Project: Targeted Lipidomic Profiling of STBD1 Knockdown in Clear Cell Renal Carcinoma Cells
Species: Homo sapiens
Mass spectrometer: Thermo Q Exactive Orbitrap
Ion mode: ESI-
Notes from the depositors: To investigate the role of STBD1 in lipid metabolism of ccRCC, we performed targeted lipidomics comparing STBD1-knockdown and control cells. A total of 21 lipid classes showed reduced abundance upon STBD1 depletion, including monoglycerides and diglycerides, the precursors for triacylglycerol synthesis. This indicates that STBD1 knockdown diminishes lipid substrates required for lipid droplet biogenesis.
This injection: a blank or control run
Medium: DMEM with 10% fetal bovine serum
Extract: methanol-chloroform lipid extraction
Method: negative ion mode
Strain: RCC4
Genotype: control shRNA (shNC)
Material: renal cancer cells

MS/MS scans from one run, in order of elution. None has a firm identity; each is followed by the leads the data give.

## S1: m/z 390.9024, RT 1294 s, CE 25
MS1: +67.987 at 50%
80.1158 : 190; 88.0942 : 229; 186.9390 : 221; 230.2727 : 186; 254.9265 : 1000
Reads as salt cluster ion (C2H7N2O13Na2K2-). A better scan would help confirm this.

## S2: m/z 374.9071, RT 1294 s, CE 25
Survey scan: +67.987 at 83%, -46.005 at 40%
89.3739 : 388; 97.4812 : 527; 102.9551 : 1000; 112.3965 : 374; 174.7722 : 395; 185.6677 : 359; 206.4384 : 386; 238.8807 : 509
Best ion formula, uncertain: C12H5Cl2N2O4S2-. A better scan would help confirm this. Some main peaks are unassigned, so the spectrum may be mixed.

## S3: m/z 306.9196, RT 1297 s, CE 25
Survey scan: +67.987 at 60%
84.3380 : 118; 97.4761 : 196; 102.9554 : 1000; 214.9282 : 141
Likely inorganic or metal-containing ion. A better scan would help confirm this.

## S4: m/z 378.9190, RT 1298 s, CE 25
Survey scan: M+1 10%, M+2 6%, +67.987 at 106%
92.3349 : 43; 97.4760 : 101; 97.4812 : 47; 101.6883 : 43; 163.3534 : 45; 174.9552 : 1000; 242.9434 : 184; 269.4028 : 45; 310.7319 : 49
Likely inorganic or metal-containing ion. A better scan would help confirm this.

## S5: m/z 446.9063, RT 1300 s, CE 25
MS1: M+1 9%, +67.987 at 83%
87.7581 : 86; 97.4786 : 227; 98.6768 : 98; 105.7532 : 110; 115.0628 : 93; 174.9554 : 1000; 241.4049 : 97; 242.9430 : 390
Likely inorganic or metal-containing ion. A better scan would help confirm this.

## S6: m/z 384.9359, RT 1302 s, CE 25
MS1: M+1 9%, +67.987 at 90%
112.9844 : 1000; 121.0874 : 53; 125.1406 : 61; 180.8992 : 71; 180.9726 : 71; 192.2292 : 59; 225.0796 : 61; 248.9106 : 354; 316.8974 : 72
Reads as salt cluster ion (C6O6F9Na2-).

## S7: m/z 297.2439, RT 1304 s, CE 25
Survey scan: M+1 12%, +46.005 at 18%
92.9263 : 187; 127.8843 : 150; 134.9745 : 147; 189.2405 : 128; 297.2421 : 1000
Best ion formula, uncertain: C18H33O3-.

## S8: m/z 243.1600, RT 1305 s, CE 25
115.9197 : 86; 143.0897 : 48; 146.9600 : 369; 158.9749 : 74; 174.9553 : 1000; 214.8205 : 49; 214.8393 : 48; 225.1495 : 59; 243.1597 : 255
Best ion formula, uncertain: C13H23O4-. Some main peaks are unassigned, so the spectrum may be mixed. The spectrum may be mixed.
